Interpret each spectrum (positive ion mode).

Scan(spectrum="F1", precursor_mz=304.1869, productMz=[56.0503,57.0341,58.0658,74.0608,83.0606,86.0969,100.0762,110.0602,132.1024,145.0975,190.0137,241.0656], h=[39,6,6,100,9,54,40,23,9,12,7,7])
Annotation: C13H26N3O5+; most likely C13H25N3O5 as [M+H]+. No structure assigned. Confidence 0.80. Eluted at 338 s.
Peak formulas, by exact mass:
  m/z 56.0503 C3H6N+
  m/z 57.0341 C3H5O+
  m/z 58.0658 C3H8N+
  m/z 74.0608 C3H8NO+
  m/z 83.0606 C4H7N2+
  m/z 86.0969 C5H12N+
  m/z 100.0762 C5H10NO+
  m/z 110.0602 C6H8NO+
  m/z 132.1024 C6H14NO2+
  m/z 145.0975 C6H13N2O2+
Structure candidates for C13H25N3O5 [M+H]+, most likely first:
  Thr-Ala-Ile, CCC(C)C(NC(=O)C(C)NC(=O)C(N)C(C)O)C(=O)O 34%
  Thr-Ala-Leu, CC(C)CC(NC(=O)C(C)NC(=O)C(N)C(C)O)C(=O)O 12%
  Leu-Thr-Ala, CC(C)CC(N)C(=O)NC(C(=O)NC(C)C(=O)O)C(C)O 4%
  Thr-Ile-Ala, CCC(C)C(NC(=O)C(N)C(C)O)C(=O)NC(C)C(=O)O 3%
  other 47%

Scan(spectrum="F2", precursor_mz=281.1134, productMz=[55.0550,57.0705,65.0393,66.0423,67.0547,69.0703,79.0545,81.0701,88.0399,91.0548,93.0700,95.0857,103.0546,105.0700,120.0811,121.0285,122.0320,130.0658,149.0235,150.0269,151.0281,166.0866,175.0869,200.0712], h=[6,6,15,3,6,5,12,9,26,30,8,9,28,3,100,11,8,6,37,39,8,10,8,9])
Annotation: [M+H]+ of C13H16N2O5; probably Asp-Phe, NC(CC(=O)O)C(=O)NC(Cc1ccccc1)C(=O)O or a near isomer. Confidence 0.79. Eluted at 338 s.
Peak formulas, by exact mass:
  m/z 55.0550 C4H7+
  m/z 57.0705 C4H9+
  m/z 65.0393 C5H5+
  m/z 67.0547 C5H7+
  m/z 69.0703 C5H9+
  m/z 79.0545 C6H7+
  m/z 81.0701 C6H9+
  m/z 88.0399 C3H6NO2+
  m/z 91.0548 C7H7+
  m/z 93.0700 C7H9+
  m/z 95.0857 C7H11+
  m/z 103.0546 C8H7+
  m/z 120.0811 C8H10N+
  m/z 121.0285 C7H5O2+
  m/z 130.0658 C9H8N+
  m/z 149.0235 C8H5O3+
  m/z 166.0866 C9H12NO2+
  m/z 175.0869 C10H11N2O+
  m/z 200.0712 C12H10NO2+ (CH7NO3 lost)
Structure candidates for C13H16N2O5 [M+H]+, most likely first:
  Asp-Phe, NC(CC(=O)O)C(=O)NC(Cc1ccccc1)C(=O)O 79%
  other 21%

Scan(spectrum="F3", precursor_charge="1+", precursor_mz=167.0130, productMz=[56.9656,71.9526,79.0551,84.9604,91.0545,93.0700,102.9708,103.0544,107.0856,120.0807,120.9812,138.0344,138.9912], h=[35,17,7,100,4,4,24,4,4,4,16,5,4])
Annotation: Reads as calcium adduct ion (CaC5H7N2O2+). Confidence 0.75. Eluted at 340 s.

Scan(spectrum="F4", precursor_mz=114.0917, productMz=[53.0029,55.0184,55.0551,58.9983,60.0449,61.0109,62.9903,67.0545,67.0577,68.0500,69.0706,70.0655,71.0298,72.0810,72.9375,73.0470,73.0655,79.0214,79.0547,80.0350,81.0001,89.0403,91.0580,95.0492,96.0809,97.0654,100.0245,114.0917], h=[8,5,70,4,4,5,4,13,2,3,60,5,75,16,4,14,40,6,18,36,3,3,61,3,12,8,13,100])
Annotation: Composition C6H12NO+; not identified further. Confidence 0.99. Eluted at 333 s.
Peak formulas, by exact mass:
  m/z 53.0029 C3HO+ (C3H11N lost)
  m/z 55.0184 C3H3O+ (C3H9N lost)
  m/z 55.0551 C4H7+ (C2H5NO lost)
  m/z 60.0449 C2H6NO+ (C4H6 lost)
  m/z 67.0545 C5H7+ (CH5NO lost)
  m/z 68.0500 C4H6N+ (C2H6O lost)
  m/z 69.0706 C5H9+ (CH3NO lost)
  m/z 70.0655 C4H8N+ (C2H4O lost)
  m/z 72.0810 C4H10N+ (C2H2O lost)
  m/z 73.0655 C4H9O+ (C2H3N lost)
  m/z 79.0547 C6H7+ (H2O + NH3 lost)
  m/z 96.0809 C6H10N+ (H2O lost)
  m/z 97.0654 C6H9O+ (NH3 lost)
  m/z 114.0917 C6H12NO+ precursor

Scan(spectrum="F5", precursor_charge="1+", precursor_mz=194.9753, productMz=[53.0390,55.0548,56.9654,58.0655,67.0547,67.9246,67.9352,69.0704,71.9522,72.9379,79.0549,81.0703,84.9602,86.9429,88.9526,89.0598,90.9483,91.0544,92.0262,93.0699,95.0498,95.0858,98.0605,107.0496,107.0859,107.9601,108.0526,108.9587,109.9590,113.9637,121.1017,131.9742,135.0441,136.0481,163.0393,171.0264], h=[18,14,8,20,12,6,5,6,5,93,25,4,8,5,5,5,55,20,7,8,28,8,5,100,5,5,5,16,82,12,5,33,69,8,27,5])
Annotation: Not annotated. Eluted at 338 s.

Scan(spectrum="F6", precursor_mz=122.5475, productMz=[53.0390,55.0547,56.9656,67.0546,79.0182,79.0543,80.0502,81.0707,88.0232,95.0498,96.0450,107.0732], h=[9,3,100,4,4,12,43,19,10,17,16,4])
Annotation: Unassigned. Eluted at 343 s.

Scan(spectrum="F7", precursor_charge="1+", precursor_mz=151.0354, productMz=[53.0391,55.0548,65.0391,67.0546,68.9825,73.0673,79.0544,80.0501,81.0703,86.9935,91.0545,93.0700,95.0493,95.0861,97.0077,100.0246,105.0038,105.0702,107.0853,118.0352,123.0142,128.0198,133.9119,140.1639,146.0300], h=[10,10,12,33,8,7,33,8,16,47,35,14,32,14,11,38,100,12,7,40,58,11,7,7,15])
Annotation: By mass alone: 95.0493 C6H7O+, 79.0544 C6H7+, 67.0546 C5H7+, 65.0391 C5H5+, 55.0548 C4H7+, 53.0391 C4H5+. Eluted at 339 s.

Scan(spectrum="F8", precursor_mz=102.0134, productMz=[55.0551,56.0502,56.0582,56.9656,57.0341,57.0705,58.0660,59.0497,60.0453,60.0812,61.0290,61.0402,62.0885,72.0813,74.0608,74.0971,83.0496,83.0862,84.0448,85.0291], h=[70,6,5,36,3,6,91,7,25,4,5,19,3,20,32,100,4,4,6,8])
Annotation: Not annotated. Eluted at 337 s.

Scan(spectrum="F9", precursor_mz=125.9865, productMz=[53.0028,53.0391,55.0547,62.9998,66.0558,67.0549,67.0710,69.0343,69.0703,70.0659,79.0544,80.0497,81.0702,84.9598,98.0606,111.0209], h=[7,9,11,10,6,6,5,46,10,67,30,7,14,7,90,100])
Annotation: No annotation. Eluted at 337 s.

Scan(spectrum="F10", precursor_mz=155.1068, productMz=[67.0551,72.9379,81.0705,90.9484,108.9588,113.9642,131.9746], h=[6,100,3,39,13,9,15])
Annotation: C9H15O2+; most likely C9H14O2 as [M+H]+. No structure assigned. Some main peaks are unassigned, so the spectrum may be mixed. Eluted at 335 s.

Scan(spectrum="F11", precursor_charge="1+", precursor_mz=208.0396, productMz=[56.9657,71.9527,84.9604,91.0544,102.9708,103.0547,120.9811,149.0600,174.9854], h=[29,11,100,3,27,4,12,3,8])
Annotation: Reads as inorganic or metal-containing ion. Confidence 0.80. Eluted at 339 s.

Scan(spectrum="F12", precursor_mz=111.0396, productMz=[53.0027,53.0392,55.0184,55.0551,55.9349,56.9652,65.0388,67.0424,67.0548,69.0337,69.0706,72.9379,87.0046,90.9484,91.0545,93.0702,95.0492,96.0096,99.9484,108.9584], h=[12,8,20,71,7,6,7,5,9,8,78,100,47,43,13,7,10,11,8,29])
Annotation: Not annotated. Eluted at 343 s.

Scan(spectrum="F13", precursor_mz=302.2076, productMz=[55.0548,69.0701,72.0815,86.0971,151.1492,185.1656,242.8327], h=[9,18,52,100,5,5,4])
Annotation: [M+H]+ of C14H27N3O4; a weak lead is Ile-Val-Ala, CCC(C)C(N)C(=O)NC(C(=O)NC(C)C(=O)O)C(C)C or something close to it. Confidence 0.50. Eluted at 343 s.
Peak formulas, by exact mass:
  m/z 55.0548 C4H7+
  m/z 69.0701 C5H9+
  m/z 72.0815 C4H10N+
  m/z 86.0971 C5H12N+
  m/z 151.1492 C11H19+
  m/z 185.1656 C10H21N2O+
Structure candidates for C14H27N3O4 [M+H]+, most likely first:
  Ile-Val-Ala, CCC(C)C(N)C(=O)NC(C(=O)NC(C)C(=O)O)C(C)C 12%
  Val-Ile-Ala, CCC(C)C(NC(=O)C(N)C(C)C)C(=O)NC(C)C(=O)O 4%
  Leu-Val-Ala, CC(C)CC(N)C(=O)NC(C(=O)NC(C)C(=O)O)C(C)C 3%
  other 81%

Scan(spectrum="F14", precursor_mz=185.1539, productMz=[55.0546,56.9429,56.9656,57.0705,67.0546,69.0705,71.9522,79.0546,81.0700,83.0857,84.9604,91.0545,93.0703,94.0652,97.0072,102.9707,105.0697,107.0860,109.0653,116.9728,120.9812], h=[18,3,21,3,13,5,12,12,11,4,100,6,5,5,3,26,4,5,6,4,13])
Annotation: C11H21O2+; most likely C11H20O2 as [M+H]+. No structure assigned. Some main peaks are unassigned, so the spectrum may be mixed. Eluted at 335 s.

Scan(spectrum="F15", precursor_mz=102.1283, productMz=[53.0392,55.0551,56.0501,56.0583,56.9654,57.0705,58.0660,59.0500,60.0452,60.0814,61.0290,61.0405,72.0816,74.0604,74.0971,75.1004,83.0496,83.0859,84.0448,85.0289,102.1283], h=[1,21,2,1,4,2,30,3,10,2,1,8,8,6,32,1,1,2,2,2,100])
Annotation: Neutral losses: C2H4 to 74.0971. By mass alone: 57.0705 C4H9+. Eluted at 334 s.

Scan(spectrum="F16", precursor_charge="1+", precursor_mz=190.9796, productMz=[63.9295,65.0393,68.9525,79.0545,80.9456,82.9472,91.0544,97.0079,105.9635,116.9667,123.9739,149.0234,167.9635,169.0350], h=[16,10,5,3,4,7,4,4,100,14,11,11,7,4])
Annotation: Reads as calcium adduct ion (CaC3H7N2O3S+). Confidence 0.53. Eluted at 336 s.

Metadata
Acquired on: Thermo-Fisher Q-Orbitrap MS/MS
Study design: Non-targeted UHPLC-Q-Exactive screening of pyrrolizidine alkaloids in Chinese medicinal plants. Runs are plant extracts.
Preparation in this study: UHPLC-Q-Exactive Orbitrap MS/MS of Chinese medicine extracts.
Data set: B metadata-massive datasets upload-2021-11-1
